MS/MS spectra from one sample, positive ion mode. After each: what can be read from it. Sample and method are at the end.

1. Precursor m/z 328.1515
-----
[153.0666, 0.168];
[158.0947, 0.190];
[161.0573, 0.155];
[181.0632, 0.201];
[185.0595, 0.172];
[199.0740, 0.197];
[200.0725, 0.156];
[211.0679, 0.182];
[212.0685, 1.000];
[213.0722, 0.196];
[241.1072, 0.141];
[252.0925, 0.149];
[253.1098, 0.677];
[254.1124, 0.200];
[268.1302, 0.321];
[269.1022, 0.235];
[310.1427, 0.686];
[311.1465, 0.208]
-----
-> [M+H]+ of C19H21NO4; best candidate, uncertain: Naloxone, C=CCN1CCC23c4c5ccc(O)c4OC2C(=O)CCC3(O)C1C5. Class: Phenanthrenes and derivatives. Observed at 2.9 min.
Assigned peaks: 158.0947 C11H12N+ (C8H10O4 lost) | 181.0632 C13H9O+ (C6H13NO3 lost) | 185.0595 C12H9O2+ (C7H13NO2 lost) | 199.0740 C13H11O2+ (C6H11NO2 lost) | 212.0685 C13H10NO2+ (C6H12O2 lost) | 268.1302 C17H18NO2+ (C2H4O2 lost) | 310.1427 C19H20NO3+ (H2O lost)
Candidates for C19H21NO4 [M+H]+, with the chance of each: Naloxone, C=CCN1CCC23c4c5ccc(O)c4OC2C(=O)CCC3(O)C1C5: 57% | C=CCN1CCC23c4c5ccc(O)c4CC1C2(O)CCC(=O)C3O5: 9% | O=C1CCC2(O)C3Cc4ccc(O)c5c4C2(CCN3C2CC2)C1O5: 6% | C=CN1CCC23c4c5ccc(OC)c4OC2C(=O)CCC3(O)C1C5: 3% | none of these: 25%

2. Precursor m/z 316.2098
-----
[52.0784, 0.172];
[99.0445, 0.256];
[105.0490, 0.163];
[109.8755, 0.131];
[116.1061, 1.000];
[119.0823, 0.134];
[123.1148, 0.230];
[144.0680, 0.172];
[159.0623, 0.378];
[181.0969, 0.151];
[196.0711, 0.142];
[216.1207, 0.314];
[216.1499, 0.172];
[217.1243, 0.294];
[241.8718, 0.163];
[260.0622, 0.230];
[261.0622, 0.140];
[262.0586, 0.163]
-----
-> Ion formula probably C16H30NO5+. This scan alone may not settle the call. Some main peaks are unassigned, so the spectrum may be mixed. Observed at 2.9 min.

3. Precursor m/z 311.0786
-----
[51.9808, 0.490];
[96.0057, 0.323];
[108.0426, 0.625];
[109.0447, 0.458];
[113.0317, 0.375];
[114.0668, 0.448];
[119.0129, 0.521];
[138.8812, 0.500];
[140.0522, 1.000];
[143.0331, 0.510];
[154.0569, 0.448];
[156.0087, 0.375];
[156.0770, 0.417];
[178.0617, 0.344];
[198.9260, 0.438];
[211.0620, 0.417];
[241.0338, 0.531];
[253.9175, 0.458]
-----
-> Ion formula probably C12H15N4O4S+. This scan alone may not settle the call. Observed at 3.0 min.
Assigned peaks: 114.0668 C4H8N3O+ (C8H7NO3S lost) | 140.0522 C7H10NS+ (C5H5N3O4 lost) | 156.0770 C6H10N3O2+ (C6H5NO2S lost) | 178.0617 C8H8N3O2+ (C4H7NO2S lost)
Candidates for C12H14N4O4S [M+H]+, with the chance of each: Sulfadoxine, COc1ncnc(NS(=O)(=O)c2ccc(N)cc2)c1OC: 36% | Sulfadimethoxine, COc1cc(NS(=O)(=O)c2ccc(N)cc2)nc(OC)n1: 11% | none of these: 53%

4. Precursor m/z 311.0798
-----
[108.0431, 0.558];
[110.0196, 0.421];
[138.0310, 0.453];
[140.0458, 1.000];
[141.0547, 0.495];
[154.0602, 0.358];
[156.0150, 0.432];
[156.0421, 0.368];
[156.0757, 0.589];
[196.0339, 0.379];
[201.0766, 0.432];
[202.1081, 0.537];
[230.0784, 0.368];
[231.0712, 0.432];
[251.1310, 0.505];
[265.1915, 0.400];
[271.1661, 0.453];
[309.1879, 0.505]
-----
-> [M+H]+ of C12H14N4O4S; best candidate, uncertain: Sulfadoxine, COc1ncnc(NS(=O)(=O)c2ccc(N)cc2)c1OC. Class: Benzene and substituted derivatives. Observed at 3.0 min.
Assigned peaks: 108.0431 C6H6NO+ | 140.0458 C5H6N3O2+ (C7H9NO2S lost) | 141.0547 C7H9O3+ (C5H6N4OS lost) | 154.0602 C6H8N3O2+ (C6H7NO2S lost) | 156.0757 C6H10N3O2+ (C6H5NO2S lost) | 196.0339 C7H6N3O4+ (C5H9NS lost) | 201.0766 C10H9N4O+ (C2H6O3S lost) | 231.0712 C11H11N4S+ (CH4O4 lost)
Candidates for C12H14N4O4S [M+H]+, with the chance of each: Sulfadoxine, COc1ncnc(NS(=O)(=O)c2ccc(N)cc2)c1OC: 57% | Sulfadimethoxine, COc1cc(NS(=O)(=O)c2ccc(N)cc2)nc(OC)n1: 20% | sulphamoprine, COc1cc(OC)nc(NS(=O)(=O)c2ccc(N)cc2)n1: 4% | none of these: 19%

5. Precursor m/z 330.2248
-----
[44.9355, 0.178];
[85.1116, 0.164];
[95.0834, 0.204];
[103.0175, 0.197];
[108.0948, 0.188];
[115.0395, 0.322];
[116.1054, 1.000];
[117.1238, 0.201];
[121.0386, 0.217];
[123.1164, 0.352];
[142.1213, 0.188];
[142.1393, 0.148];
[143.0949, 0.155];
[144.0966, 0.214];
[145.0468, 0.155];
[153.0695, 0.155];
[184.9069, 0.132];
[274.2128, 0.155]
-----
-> Ion C17H32NO5+, likely [M+H]+ of C17H31NO5; structure open. This scan alone may not settle the call. Observed at 3.1 min.
Assigned peaks: 95.0834 C7H11+ | 115.0395 C5H7O3+ | 116.1054 C6H14NO+ | 123.1164 C9H15+ | 142.1213 C8H16NO+ (C9H16O4 lost) | 153.0695 C12H9+ (C5H23NO5 lost)

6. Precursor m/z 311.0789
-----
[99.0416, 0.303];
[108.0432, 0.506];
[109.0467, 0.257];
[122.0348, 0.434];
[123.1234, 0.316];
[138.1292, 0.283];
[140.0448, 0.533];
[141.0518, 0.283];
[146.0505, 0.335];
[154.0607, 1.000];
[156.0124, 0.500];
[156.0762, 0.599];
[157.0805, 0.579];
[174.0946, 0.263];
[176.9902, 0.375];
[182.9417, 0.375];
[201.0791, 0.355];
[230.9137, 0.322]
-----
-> [M+H]+ of C12H14N4O4S; best candidate, uncertain: Sulfadoxine, COc1ncnc(NS(=O)(=O)c2ccc(N)cc2)c1OC. Observed at 3.1 min.

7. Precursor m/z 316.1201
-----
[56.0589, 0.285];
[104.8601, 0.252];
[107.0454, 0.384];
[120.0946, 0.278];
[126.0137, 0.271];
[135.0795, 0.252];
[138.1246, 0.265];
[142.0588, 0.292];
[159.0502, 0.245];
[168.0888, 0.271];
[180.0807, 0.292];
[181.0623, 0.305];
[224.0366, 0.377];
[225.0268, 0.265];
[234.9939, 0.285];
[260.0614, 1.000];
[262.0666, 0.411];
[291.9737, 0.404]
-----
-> Ion formula probably C17H19ClN3O+. Some main peaks are unassigned, so the spectrum may be mixed. Observed at 3.2 min.

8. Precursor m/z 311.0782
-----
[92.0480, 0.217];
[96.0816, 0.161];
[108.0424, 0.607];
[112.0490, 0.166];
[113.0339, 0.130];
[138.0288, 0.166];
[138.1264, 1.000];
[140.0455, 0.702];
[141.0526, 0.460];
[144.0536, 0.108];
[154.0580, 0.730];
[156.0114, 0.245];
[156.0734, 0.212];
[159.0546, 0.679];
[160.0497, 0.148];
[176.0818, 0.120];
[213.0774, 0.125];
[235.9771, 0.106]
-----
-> Ion formula probably C12H15N4O4S+. Class: Benzene and substituted derivatives. Observed at 3.4 min.
Assigned peaks: 92.0480 C6H6N+ | 96.0816 C6H10N+ | 112.0490 C4H6N3O+ (C8H9NO3S lost) | 113.0339 C4H5N2O2+ (C8H10N2O2S lost) | 138.0288 C5H4N3O2+ (C7H11NO2S lost) | 140.0455 C5H6N3O2+ (C7H9NO2S lost) | 144.0536 C8H6N3+ (C4H9NO4S lost) | 156.0114 C6H6NO2S+ (C6H9N3O2 lost) | 159.0546 C9H7N2O+ (C3H8N2O3S lost) | 160.0497 C8H6N3O+ (C4H9NO3S lost) | 176.0818 C9H10N3O+ (C3H5NO3S lost)

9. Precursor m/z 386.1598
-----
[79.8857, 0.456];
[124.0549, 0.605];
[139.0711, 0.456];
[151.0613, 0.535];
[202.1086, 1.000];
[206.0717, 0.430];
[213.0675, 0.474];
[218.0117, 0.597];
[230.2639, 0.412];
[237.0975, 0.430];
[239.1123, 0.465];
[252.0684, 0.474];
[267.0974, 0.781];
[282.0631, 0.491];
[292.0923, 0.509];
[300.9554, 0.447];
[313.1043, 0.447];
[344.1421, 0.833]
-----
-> Ion formula probably C21H24NO6+. Observed at 3.4 min.
Assigned peaks: 151.0613 C5H11O5+ | 202.1086 C9H16NO4+ (C12H8O2 lost) | 313.1043 C18H17O5+ (C3H7NO lost)
Candidates for C21H23NO6 [M+H]+, with the chance of each: Colchiceine, COc1cc2c(c(OC)c1OC)-c1ccc(O)c(=O)cc1C(NC(C)=O)CC2: 32% | 2-Demethylcolchicine, COc1cc2c(c(OC)c1O)-c1ccc(OC)c(=O)cc1C(NC(C)=O)CC2: 6% | 3-Desmethylcolchicine, COc1c(O)cc2c(c1OC)-c1ccc(OC)c(=O)cc1C(NC(C)=O)CC2: 4% | none of these: 58%

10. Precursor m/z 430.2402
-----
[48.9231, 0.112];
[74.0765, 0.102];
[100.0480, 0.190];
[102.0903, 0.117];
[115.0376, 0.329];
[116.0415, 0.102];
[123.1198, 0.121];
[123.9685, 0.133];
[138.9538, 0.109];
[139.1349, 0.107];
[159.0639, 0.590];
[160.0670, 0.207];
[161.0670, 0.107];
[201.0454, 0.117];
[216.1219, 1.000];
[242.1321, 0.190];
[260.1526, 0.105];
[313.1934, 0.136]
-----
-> [M+H]+ of C21H35NO8, probably COC(=O)CCC(=O)OCCN1C(C)(C)CC(OC(=O)CCC(=O)OC)CC1(C)C. This scan alone may not settle the call. Observed at 3.5 min.
Assigned peaks: 102.0903 C5H12NO+ | 115.0376 C5H7O3+ (*C(=O)CCC(=O)OC) | 159.0639 C7H11O4+ (*CCOC(=O)CCC(=O)OC) | 216.1219 C10H18NO4+
Candidates for C21H35NO8 [M+H]+, with the chance of each: COC(=O)CCC(=O)OCCN1C(C)(C)CC(OC(=O)CCC(=O)OC)CC1(C)C: 73% | none of these: 27%

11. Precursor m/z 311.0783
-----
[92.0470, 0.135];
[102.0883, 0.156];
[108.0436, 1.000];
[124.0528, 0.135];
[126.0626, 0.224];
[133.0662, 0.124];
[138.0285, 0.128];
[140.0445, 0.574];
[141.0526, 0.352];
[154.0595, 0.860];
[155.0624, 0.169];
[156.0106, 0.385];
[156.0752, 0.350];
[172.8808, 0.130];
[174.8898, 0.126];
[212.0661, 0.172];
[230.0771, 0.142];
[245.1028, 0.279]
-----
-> [M+H]+ of C12H14N4O4S, probably Sulfadoxine, COc1ncnc(NS(=O)(=O)c2ccc(N)cc2)c1OC. Class: Benzene and substituted derivatives. Observed at 3.5 min.
Assigned peaks: 108.0436 C6H6NO+ | 138.0285 C5H4N3O2+ (C7H11NO2S lost) | 140.0445 C5H6N3O2+ (C7H9NO2S lost) | 154.0595 C6H8N3O2+ (*Nc1ncnc(OC)c1OC) | 156.0106 C6H6NO2S+ (*S(=O)(=O)c1ccc(N)cc1) | 156.0752 C6H10N3O2+ (*Nc1ncnc(OC)c1OC) | 212.0661 C8H10N3O4+ (C4H5NS lost) | 245.1028 C12H13N4O2+ (H2O2S lost)
Candidates for C12H14N4O4S [M+H]+, with the chance of each: Sulfadoxine, COc1ncnc(NS(=O)(=O)c2ccc(N)cc2)c1OC: 77% | Sulfadimethoxine, COc1cc(NS(=O)(=O)c2ccc(N)cc2)nc(OC)n1: 11% | 4-amino-N-(4,5-dimethoxypyrimidin-2-yl)benzenesulfonamide, COc1cnc(NS(=O)(=O)c2ccc(N)cc2)nc1OC: 3% | none of these: 9%

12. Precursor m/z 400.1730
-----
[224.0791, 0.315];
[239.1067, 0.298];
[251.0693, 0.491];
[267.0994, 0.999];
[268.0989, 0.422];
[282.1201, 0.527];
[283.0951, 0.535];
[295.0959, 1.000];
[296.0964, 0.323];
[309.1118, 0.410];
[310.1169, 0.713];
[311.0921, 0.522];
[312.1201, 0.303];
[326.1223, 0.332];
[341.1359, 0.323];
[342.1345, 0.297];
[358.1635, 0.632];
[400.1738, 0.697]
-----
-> [M+H]+ of C22H25NO6; best candidate, uncertain: Colchicine, COc1cc2c(c(OC)c1OC)-c1ccc(OC)c(=O)cc1C(NC(C)=O)CC2. Class: Tropones. Observed at 3.8 min.
Assigned peaks: 239.1067 C16H15O2+ (C6H11NO4 lost) | 251.0693 C16H11O3+ (C6H15NO3 lost) | 267.0994 C17H15O3+ (C5H11NO3 lost) | 268.0989 C16H14NO3+ (C6H12O3 lost) | 283.0951 C17H15O4+ (C5H11NO2 lost) | 295.0959 C18H15O4+ (C4H11NO2 lost) | 309.1118 C19H17O4+ (C3H9NO2 lost) | 311.0921 C18H15O5+ (C4H11NO lost) | 312.1201 C18H18NO4+ (C4H8O2 lost) | 341.1359 C20H21O5+ (C2H5NO lost) | 342.1345 C19H20NO5+ (C3H6O lost) | 358.1635 C20H24NO5+ (C2H2O lost) | 400.1738 precursor
Candidates for C22H25NO6 [M+H]+, with the chance of each: Colchicine, COc1cc2c(c(OC)c1OC)-c1ccc(OC)c(=O)cc1C(NC(C)=O)CC2: 56% | COc1cc2c(c(OC)c1OC)-c1ccc(=O)c(OC)cc1C(NC(C)=O)CC2: 17% | COc1cc2c(c(OC)c1OC)-c1ccc(OC)c(=O)cc1CC(NC(C)=O)C2: 7% | COC1=CC2=C(C1=O)C1C(NC(C)=O)CCc3cc(OC)c(OC)c(OC)c3C21: 7% | COc1cc2c(c(OC)c1OC)CCC(NC(C)=O)c1cc(=O)c(OC)ccc1-2: 4% | none of these: 9%

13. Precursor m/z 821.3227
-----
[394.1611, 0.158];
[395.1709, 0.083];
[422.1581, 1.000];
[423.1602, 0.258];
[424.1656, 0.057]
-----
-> Likely Colchicine, COc1cc2c(c(OC)c1OC)-c1ccc(OC)c(=O)cc1C(NC(C)=O)CC2 or a close isomer (C22H25NO6, [2M+Na]+). This ion alone may not settle the call. Observed at 3.8 min.

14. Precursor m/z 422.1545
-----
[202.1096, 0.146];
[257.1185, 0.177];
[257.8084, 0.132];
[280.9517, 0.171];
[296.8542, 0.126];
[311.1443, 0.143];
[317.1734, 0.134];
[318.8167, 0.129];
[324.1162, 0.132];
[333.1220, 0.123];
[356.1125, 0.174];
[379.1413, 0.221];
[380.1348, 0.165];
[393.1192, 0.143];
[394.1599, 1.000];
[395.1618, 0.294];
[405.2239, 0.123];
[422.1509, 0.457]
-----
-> Likely Colchicine, COc1cc2c(c(OC)c1OC)-c1ccc(OC)c(=O)cc1C(NC(C)=O)CC2 or a close isomer (C22H25NO6, [M+Na]+). Class: Tropones. This ion alone may not settle the call. Observed at 3.8 min.
Assigned peaks: 257.1185 C16H17O3+ (C6H8NNaO3 lost) | 311.1443 C16H23O6+ (C6H2NNa lost) | 317.1734 C19H25O4+ (C3NNaO2 lost) | 324.1162 C17H19NNaO4+ (C5H6O2 lost) | 394.1599 C21H25NNaO5+ (CO lost)

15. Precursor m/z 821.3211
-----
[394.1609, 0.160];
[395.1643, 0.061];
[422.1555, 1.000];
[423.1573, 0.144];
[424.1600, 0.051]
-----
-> Likely Colchicine, COc1cc2c(c(OC)c1OC)-c1ccc(OC)c(=O)cc1C(NC(C)=O)CC2 or a close isomer (C22H25NO6, [2M+Na]+). This ion alone may not settle the call. Observed at 3.8 min.

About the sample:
Instrument: maXis
Sample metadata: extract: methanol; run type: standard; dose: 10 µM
Title: NIH Pharmacologically Active Library
